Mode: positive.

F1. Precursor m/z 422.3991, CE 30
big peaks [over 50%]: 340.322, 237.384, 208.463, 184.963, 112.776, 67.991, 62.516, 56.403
The ion is C27H52NO2+. This scan alone may not settle the call. Some main peaks are unassigned, so the spectrum may be mixed. The spectrum may be mixed. It comes off at 15.1 min.

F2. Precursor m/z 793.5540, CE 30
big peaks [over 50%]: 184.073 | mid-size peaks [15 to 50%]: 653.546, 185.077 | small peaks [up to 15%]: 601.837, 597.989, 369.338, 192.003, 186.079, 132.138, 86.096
Tentative composition C43H80NNaO8P+. The selected precursor is its M+1 isotope peak. The spectrum may be mixed. It comes off at 15.1 min.

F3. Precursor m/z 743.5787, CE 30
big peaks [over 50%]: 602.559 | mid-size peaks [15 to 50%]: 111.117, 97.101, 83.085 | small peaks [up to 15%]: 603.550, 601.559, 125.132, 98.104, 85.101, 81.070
Tentative composition C42H81NO7P+. The selected precursor is its M+1 isotope peak. It comes off at 15.2 min.

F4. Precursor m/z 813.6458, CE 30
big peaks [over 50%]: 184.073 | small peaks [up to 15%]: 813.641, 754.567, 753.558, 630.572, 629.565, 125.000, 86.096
Tentative composition C44H91N2NaO7P+. It comes off at 15.2 min.

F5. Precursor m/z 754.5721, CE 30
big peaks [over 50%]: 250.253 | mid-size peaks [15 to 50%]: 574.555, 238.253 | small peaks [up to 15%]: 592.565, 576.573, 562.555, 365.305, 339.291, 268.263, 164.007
Tentative composition C43H81NO7P+. Class: Glycerophospholipids. This scan alone may not settle the call. It comes off at 15.3 min.
Peak formulas, by exact mass: 238.253: C16H32N+; 250.253: C17H32N+; 268.263: C17H34NO+; 365.305: C23H41O3+; 562.555: C37H72NO2+; 574.555: C38H72NO2+; 592.565: C38H74NO3+

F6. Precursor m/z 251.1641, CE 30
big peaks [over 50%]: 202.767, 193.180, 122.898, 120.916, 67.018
Tentative composition C15H23O3+. Some main peaks are unassigned, so the spectrum may be mixed. It comes off at 15.3 min.

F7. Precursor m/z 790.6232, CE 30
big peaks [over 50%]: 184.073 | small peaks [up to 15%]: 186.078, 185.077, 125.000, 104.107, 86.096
Probably PC 36:1, C44H86NO8P, as [M+H]+. The selected precursor is its M+2 isotope peak. The spectrum may be mixed. It comes off at 15.3 min.

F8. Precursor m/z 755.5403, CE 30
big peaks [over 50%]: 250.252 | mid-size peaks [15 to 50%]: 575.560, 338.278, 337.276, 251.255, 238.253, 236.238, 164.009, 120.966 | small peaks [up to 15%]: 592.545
No annotation. The spectrum may be mixed. It comes off at 15.4 min.

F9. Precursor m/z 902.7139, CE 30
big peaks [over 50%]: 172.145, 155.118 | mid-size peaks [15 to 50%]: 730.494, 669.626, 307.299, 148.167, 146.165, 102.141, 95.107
Fragments with one fitting formula: 155.118 C8H15N2O+, 146.165 C7H20N3+. It comes off at 15.4 min.

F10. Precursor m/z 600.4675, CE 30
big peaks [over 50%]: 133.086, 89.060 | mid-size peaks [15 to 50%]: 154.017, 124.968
[M+NH4]+ of C30H62O10; a weak lead is Polidocanol, CCCCCCCCCCCCOCCOCCOCCOCCOCCOCCOCCOCCOCCO or something close to it. Class: Organooxygen compounds. It comes off at 15.4 min.
Ranked candidates for C30H62O10 [M+NH4]+: Polidocanol, CCCCCCCCCCCCOCCOCCOCCOCCOCCOCCOCCOCCOCCO, p=0.32; CCCCCCOCCOCCOCCOCCOCCOCCOCCOCCOCCOCCCCCC, p=0.06; CCCCCCCOCCOCCOCCOCCOCCOCCOCCOCCOCCOCCCCC, p=0.05; not listed, p=0.57
Peak formulas, by exact mass: 89.060: C4H9O2+; 133.086: C6H13O3+

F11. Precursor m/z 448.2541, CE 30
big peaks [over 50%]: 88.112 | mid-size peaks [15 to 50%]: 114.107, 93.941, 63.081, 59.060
Fragments with one fitting formula: 88.112 C5H14N+, 59.060 C2H7N2+. The spectrum may be mixed. It comes off at 15.5 min.

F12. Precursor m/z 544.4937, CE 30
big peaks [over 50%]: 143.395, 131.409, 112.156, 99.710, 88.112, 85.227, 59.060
The ion is C32H66NO5+. This scan alone may not settle the call. Some main peaks are unassigned, so the spectrum may be mixed. The spectrum may be mixed. It comes off at 15.5 min.

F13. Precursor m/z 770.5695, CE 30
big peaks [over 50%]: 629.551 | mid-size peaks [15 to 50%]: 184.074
The ion is C43H81NO8P+. Class: Glycerophospholipids. It comes off at 15.5 min.
Peak formulas, by exact mass: 184.074: C5H15NO4P+

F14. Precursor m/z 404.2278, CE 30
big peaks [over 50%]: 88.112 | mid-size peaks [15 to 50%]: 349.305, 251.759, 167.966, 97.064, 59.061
Fragments with one fitting formula: 97.064 C6H9O+, 88.112 C5H14N+, 59.061 C2H7N2+. The spectrum may be mixed. It comes off at 15.6 min.

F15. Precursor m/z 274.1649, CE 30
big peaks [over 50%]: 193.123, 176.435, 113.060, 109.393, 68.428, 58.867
Tentative composition C13H24NO5+. This scan alone may not settle the call. The spectrum may be mixed. It comes off at 15.7 min.

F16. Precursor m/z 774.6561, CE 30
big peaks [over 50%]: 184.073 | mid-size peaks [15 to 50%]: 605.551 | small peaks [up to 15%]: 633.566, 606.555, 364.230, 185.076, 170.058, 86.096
Probably SM 39:1;O2, C44H89N2O6P, as [M+H]+. The selected precursor is its M+1 isotope peak. The spectrum may be mixed. It comes off at 15.7 min.

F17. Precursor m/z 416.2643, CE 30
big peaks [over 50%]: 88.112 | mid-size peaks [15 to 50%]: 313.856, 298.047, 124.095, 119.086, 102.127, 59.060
Fragments with one fitting formula: 102.127 C6H16N+, 88.112 C5H14N+, 59.060 C2H7N2+. The spectrum may be mixed. It comes off at 15.7 min.

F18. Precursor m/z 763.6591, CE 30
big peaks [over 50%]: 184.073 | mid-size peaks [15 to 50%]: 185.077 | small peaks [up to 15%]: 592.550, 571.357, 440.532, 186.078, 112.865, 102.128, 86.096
A weak lead: SM 38:0;O2, C43H89N2O6P, [M+H]+. The selected precursor is its M+2 isotope peak. It comes off at 15.8 min.

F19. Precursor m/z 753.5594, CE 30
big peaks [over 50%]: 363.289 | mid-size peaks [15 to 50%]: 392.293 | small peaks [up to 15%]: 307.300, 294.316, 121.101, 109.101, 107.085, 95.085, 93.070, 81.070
A weak lead: PE O-36:2, C41H80NO7P, [M+Na]+. The selected precursor is its M+1 isotope peak. It comes off at 15.8 min.

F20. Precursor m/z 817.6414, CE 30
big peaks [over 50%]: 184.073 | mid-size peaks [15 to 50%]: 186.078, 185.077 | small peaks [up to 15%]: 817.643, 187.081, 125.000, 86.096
Tentative composition C45H90N2O8P+. Another ion of the same compound would help confirm this. It comes off at 15.9 min.
Peak formulas, by exact mass: 184.073: C5H15NO4P+; 817.643: C45H90N2O8P+ (precursor)

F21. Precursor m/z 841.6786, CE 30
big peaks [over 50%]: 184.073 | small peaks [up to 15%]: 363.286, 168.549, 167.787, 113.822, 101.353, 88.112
Probably PC O-40:4, C48H90NO7P, as [M+NH4]+. The spectrum may be mixed. It comes off at 15.9 min.
Peak formulas, by exact mass: 88.112: C5H14N+; 184.073: C5H15NO4P+

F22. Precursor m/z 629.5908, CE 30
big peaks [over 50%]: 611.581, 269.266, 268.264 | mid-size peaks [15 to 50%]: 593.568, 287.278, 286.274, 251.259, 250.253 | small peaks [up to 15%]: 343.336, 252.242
Tentative composition C38H78NO5+. The selected precursor is its M+1 isotope peak. It comes off at 15.9 min.

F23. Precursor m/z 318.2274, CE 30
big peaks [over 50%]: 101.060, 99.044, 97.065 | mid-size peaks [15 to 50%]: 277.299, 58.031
Tentative composition C16H32NO5+. This scan alone may not settle the call. The spectrum may be mixed. It comes off at 16.0 min.
Peak formulas, by exact mass: 97.065: C6H9O+; 99.044: C5H7O2+; 101.060: C5H9O2+

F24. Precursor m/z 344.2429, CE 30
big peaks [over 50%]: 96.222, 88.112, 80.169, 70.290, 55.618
Tentative composition C18H34NO5+. This scan alone may not settle the call. Some main peaks are unassigned, so the spectrum may be mixed. The spectrum may be mixed. It comes off at 16.0 min.

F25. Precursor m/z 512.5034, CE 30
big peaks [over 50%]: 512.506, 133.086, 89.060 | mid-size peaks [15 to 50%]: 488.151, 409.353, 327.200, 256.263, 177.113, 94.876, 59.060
Tentative composition C32H66NO3+. This spectrum alone may not be enough to confirm it. The spectrum may be mixed. It comes off at 16.0 min.
Peak formulas, by exact mass: 256.263: C16H34NO+; 512.506: C32H66NO3+ (precursor)

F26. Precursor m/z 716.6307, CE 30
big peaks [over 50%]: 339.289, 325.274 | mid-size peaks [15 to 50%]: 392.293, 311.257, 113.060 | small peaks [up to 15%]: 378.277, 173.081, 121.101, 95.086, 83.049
Tentative composition C42H84NO7+. The selected precursor is its M+2 isotope peak. The spectrum may be mixed. It comes off at 16.0 min.

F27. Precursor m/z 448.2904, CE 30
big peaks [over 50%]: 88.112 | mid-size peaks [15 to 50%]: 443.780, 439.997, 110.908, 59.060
Fragments with one fitting formula: 88.112 C5H14N+, 59.060 C2H7N2+. It comes off at 16.0 min.

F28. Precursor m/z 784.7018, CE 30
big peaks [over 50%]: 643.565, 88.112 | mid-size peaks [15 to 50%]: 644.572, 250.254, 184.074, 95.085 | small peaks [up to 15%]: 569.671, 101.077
Fragments with one fitting formula: 95.085 C7H11+, 88.112 C5H14N+. It comes off at 16.0 min.

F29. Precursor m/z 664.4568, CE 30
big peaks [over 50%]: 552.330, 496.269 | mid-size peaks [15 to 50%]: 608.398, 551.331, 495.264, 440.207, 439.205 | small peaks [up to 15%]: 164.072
The ion is C42H64O4P+. The selected precursor is its M+1 isotope peak. The spectrum may be mixed. It comes off at 16.1 min.

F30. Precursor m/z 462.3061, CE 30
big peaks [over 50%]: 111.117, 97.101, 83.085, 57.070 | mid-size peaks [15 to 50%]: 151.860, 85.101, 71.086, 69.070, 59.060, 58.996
Fragments with one fitting formula: 97.101 C7H13+, 85.101 C6H13+, 83.085 C6H11+, 71.086 C5H11+, 69.070 C5H9+, 59.060 C2H7N2+, 57.070 C4H9+. The spectrum may be mixed. It comes off at 16.1 min.

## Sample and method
Acquired on: Thermo Orbitrap ID-X Tribrid
Study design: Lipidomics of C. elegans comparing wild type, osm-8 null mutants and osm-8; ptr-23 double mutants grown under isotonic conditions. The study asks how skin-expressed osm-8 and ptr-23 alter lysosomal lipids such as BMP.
Method: positive mode lipidomics, C18
Run type: pooled QC
This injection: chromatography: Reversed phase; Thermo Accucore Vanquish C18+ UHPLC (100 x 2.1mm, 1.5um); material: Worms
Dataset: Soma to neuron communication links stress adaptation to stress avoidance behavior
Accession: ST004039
